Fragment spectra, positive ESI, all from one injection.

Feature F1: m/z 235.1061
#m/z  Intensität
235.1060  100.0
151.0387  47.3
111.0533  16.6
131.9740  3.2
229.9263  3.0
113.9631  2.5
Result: Tentative composition C12H15N2O3+. A better scan would help confirm this. Confidence 0.64. RT 3.6 min.
Annotated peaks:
  151.0387 C8H7O3+ loss of C4H8N2
  235.1060 C12H15N2O3+ precursor

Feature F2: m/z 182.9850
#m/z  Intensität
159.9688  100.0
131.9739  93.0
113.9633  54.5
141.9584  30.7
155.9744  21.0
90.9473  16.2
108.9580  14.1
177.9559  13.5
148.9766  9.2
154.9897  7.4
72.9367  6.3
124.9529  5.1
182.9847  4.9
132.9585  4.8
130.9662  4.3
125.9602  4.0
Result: Likely inorganic or metal-containing ion. Confidence 0.80. RT 3.7 min.

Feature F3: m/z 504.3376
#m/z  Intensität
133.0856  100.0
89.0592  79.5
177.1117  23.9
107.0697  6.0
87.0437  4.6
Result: [M+NH4]+ of C22H46O11; best candidate, uncertain: CCOCCOCCOCCOCCOCCOCCOCCOCCOCCOCCO. Class: Organooxygen compounds. Confidence 0.64. RT 3.6 min.
Annotated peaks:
  87.0437 C4H7O2+
  89.0592 C4H9O2+
  107.0697 C4H11O3+
  133.0856 C6H13O3+
  177.1117 C8H17O4+
Ranked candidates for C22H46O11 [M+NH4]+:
  CCOCCOCCOCCOCCOCCOCCOCCOCCOCCOCCO 64%
  OCCOCCOCCOCCOCCCCOCCOCCOCCOCCOCCO 3%
  none of these 33%

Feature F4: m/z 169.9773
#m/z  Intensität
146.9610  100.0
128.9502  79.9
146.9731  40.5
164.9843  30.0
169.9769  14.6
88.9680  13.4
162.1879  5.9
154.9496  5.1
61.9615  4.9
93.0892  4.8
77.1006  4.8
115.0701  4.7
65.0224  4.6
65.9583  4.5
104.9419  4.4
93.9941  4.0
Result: Likely inorganic or metal-containing ion. Confidence 0.80. RT 3.7 min.

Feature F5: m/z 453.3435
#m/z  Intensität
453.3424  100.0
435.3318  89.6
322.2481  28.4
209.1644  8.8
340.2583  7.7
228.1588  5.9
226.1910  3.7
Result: [M+H]+ of C24H44N4O4; best candidate, uncertain: O=C1CCCCCNC(=O)CCCCCNC(=O)CCCCCNC(=O)CCCCCN1. Class: Lactams. Confidence 0.64. RT 3.9 min.
Annotated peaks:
  209.1644 C12H21N2O+
  226.1910 C12H24N3O+
  228.1588 C12H22NO3+
  322.2481 C18H32N3O2+
  340.2583 C18H34N3O3+
  435.3318 C24H43N4O3+ loss of H2O
  453.3424 C24H45N4O4+ precursor
Ranked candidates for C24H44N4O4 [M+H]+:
  O=C1CCCCCNC(=O)CCCCCNC(=O)CCCCCNC(=O)CCCCCN1 64%
  none of these 36%

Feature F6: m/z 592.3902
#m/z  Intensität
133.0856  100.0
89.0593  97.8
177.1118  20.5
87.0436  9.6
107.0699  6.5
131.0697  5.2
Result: Ion C26H58NO13+, likely [M+NH4]+ of C26H54O13; structure open. Confidence 0.77. RT 4.0 min.
Annotated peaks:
  87.0436 C4H7O2+
  89.0593 C4H9O2+
  107.0699 C4H11O3+
  131.0697 C6H11O3+
  133.0856 C6H13O3+
  177.1118 C8H17O4+
Ranked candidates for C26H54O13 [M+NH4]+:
  CCOCCOCCOCCOCCOCCOCCOCCOCCOCCOCCOCCOCCO 43%
  OCCOCCOCCOCCOCCOCCCCOCCOCCOCCOCCOCCOCCO 5%
  none of these 52%

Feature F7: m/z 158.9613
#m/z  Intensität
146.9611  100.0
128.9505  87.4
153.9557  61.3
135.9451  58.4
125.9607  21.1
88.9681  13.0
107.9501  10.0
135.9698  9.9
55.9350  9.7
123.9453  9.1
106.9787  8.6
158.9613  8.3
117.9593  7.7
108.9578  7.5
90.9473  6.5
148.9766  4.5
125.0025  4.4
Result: Likely inorganic or metal-containing ion. Confidence 0.80. RT 3.9 min.

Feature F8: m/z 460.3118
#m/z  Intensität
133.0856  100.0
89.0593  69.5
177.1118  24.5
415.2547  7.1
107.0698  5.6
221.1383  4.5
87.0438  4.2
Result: [M+NH4]+ of C20H42O10; best candidate, uncertain: PEG-10EO, CCOCCOCCOCCOCCOCCOCCOCCOCCOCCO. Class: Organooxygen compounds. Confidence 0.54. RT 3.4 min.
Annotated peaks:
  87.0438 C4H7O2+
  89.0593 C4H9O2+
  107.0698 C4H11O3+
  133.0856 C6H13O3+
  177.1118 C8H17O4+
  221.1383 C10H21O5+
  415.2547 C18H39O10+ loss of C2H7N
Ranked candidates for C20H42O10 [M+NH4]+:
  PEG-10EO, CCOCCOCCOCCOCCOCCOCCOCCOCCOCCO 54%
  none of these 46%

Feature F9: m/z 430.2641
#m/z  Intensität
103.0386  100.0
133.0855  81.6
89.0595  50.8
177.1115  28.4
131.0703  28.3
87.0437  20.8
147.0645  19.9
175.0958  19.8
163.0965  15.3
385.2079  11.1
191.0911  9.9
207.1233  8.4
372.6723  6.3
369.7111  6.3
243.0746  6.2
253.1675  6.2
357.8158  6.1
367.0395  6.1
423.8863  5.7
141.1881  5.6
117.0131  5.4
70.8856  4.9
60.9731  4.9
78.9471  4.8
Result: [M+NH4]+ of C18H36O10; best candidate, uncertain: CCOC(=O)COCCOCCOCCOCCOCCOCCOCCO. Confidence 0.68. RT 3.3 min.
Annotated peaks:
  87.0437 C4H7O2+
  89.0595 C4H9O2+
  103.0386 C4H7O3+
  131.0703 C6H11O3+
  133.0855 C6H13O3+
  147.0645 C6H11O4+
  163.0965 C7H15O4+
  175.0958 C8H15O4+
  177.1115 C8H17O4+
  191.0911 C8H15O5+
  207.1233 C9H19O5+
  385.2079 C16H33O10+ loss of C2H7N
Ranked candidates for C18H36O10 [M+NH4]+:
  CCOC(=O)COCCOCCOCCOCCOCCOCCOCCO 68%
  COC(=O)CCOCCOCCOCCOCCOCCOCCOCCO 5%
  none of these 27%

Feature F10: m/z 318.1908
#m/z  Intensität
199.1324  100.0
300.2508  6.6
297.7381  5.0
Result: Tentative composition C15H28NO6+. A better scan would help confirm this. Confidence 0.71. RT 3.7 min.
Annotated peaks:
  199.1324 C11H19O3+

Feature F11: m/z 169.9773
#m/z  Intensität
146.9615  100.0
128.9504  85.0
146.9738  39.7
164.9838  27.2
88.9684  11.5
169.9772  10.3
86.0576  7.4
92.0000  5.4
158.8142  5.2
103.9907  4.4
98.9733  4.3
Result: Likely inorganic or metal-containing ion. Confidence 0.80. RT 4.1 min.

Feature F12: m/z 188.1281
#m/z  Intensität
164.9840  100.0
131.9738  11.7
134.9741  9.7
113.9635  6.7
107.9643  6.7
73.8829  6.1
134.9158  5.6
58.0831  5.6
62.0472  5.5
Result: Likely inorganic or metal-containing ion. Confidence 0.80. RT 3.5 min.

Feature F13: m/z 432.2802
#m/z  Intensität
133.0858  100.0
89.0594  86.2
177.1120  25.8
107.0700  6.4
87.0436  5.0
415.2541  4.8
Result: Likely Nonaethylene glycol, OCCOCCOCCOCCOCCOCCOCCOCCOCCO (C18H38O10, [M+NH4]+). Class: Organooxygen compounds. Confidence 0.88. RT 3.4 min.
Annotated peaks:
  87.0436 C4H7O2+
  89.0594 C4H9O2+ from *CCOCCO
  107.0700 C4H11O3+ from *OCCOCCO
  133.0858 C6H13O3+ from *CCOCCOCCO
  177.1120 C8H17O4+ from *CCOCCOCCOCCO
  415.2541 C18H39O10+ loss of NH3
Ranked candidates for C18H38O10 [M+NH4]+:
  Nonaethylene glycol, OCCOCCOCCOCCOCCOCCOCCOCCOCCO 88%
  none of these 12%

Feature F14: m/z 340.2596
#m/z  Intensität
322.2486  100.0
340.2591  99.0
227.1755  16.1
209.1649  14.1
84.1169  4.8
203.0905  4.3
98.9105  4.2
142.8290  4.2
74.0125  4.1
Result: Likely O=C1CCCCCNC(=O)CCCCCNC(=O)CCCCCN1 (C18H33N3O3, [M+H]+). Confidence 0.72. RT 3.3 min.
Annotated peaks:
  209.1649 C12H21N2O+
  227.1755 C12H23N2O2+
  322.2486 C18H32N3O2+ loss of H2O
  340.2591 C18H34N3O3+ precursor
Ranked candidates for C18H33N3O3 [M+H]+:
  O=C1CCCCCNC(=O)CCCCCNC(=O)CCCCCN1 72%
  none of these 28%

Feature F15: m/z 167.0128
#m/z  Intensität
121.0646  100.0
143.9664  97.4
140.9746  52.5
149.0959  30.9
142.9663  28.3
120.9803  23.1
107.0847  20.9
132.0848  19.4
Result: Likely inorganic or metal-containing ion. Confidence 0.80. RT 3.6 min.

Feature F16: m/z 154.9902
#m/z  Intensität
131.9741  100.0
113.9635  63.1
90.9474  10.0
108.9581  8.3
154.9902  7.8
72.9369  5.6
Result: Likely inorganic or metal-containing ion. Confidence 0.80. RT 4.0 min.

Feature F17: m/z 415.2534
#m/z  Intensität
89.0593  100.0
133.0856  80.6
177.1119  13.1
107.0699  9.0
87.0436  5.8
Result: [M+H]+ of C18H38O10; best candidate, uncertain: Nonaethylene glycol, OCCOCCOCCOCCOCCOCCOCCOCCOCCO. Confidence 0.59. RT 3.4 min.
Annotated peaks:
  87.0436 C4H7O2+
  89.0593 C4H9O2+
  107.0699 C4H11O3+
  133.0856 C6H13O3+
  177.1119 C8H17O4+
Ranked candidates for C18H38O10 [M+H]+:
  Nonaethylene glycol, OCCOCCOCCOCCOCCOCCOCCOCCOCCO 59%
  none of these 41%

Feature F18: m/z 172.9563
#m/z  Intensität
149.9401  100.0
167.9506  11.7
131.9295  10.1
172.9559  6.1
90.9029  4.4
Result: Likely inorganic or metal-containing ion. Confidence 0.80. RT 3.8 min.

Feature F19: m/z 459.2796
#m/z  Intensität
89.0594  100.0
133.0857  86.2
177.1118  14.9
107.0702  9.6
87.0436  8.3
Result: Likely decaethylene glycol, OCCOCCOCCOCCOCCOCCOCCOCCOCCOCCO (C20H42O11, [M+H]+). Class: Organooxygen compounds. Confidence 0.72. RT 3.7 min.
Annotated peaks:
  87.0436 C4H7O2+
  89.0594 C4H9O2+ from *CCOCCO
  107.0702 C4H11O3+ from *OCCOCCO
  133.0857 C6H13O3+ from *CCOCCOCCO
  177.1118 C8H17O4+ from *CCOCCOCCOCCO
Ranked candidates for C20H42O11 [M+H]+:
  decaethylene glycol, OCCOCCOCCOCCOCCOCCOCCOCCOCCOCCO 72%
  none of these 28%

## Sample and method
Acquired on: LTQ Orbitrap Elite
Study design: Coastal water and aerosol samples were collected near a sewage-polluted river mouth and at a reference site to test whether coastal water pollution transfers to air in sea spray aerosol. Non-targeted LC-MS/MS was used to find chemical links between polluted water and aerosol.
This injection: run type: blank
Dataset: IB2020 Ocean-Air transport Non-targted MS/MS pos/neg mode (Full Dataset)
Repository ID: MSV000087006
